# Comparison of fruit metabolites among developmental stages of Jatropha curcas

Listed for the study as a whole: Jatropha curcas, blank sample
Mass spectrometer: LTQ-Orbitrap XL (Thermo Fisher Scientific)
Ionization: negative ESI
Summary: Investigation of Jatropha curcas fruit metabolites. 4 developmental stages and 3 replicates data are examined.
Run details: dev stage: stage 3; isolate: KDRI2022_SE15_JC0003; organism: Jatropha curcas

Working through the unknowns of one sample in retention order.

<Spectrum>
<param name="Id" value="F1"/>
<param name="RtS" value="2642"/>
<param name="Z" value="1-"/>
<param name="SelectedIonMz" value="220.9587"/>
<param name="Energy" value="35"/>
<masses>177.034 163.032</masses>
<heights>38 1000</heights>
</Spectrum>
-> Best ion formula, uncertain: C8H5Cl2O3-. What was isolated is the M+2 isotope of that ion.

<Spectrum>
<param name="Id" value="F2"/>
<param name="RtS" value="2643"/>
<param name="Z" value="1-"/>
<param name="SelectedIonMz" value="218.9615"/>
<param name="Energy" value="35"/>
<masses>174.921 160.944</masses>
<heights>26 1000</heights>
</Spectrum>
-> Best ion formula, uncertain: C8H5Cl2O3-. This scan alone may not settle the call. Some main peaks are unassigned, so the spectrum may be mixed.

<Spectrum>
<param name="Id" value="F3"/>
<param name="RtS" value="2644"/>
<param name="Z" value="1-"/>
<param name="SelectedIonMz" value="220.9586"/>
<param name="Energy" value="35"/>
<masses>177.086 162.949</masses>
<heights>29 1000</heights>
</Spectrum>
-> The ion is C8H5Cl2O3-. What was isolated is the M+2 isotope of that ion.

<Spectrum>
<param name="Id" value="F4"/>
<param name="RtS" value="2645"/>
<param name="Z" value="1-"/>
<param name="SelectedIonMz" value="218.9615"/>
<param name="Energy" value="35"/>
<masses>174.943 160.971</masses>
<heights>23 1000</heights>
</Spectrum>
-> Best ion formula, uncertain: C8H5Cl2O3-. Some main peaks are unassigned, so the spectrum may be mixed.

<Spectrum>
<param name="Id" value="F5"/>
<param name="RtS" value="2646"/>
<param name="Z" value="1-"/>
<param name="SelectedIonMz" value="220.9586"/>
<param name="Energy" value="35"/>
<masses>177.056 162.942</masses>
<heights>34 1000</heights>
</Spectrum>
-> Best ion formula, uncertain: C8H5Cl2O3-. What was isolated is the M+2 isotope of that ion.

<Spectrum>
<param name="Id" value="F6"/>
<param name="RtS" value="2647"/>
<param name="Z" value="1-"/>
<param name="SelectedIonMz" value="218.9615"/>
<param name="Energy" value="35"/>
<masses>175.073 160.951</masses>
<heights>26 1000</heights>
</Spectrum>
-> The ion is C8H5Cl2O3-. This scan alone may not settle the call. Some main peaks are unassigned, so the spectrum may be mixed.

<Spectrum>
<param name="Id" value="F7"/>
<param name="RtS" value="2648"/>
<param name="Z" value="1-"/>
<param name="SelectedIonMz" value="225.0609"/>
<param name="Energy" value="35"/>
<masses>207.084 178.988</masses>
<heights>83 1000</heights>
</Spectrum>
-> Best ion formula, uncertain: C7H13O8-. This scan alone may not settle the call. Some main peaks are unassigned, so the spectrum may be mixed.

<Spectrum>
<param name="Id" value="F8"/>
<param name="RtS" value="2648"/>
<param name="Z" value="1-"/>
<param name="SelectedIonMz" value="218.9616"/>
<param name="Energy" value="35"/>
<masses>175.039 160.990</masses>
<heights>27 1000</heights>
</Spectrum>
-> The ion is C8H5Cl2O3-. This scan alone may not settle the call. Some main peaks are unassigned, so the spectrum may be mixed.
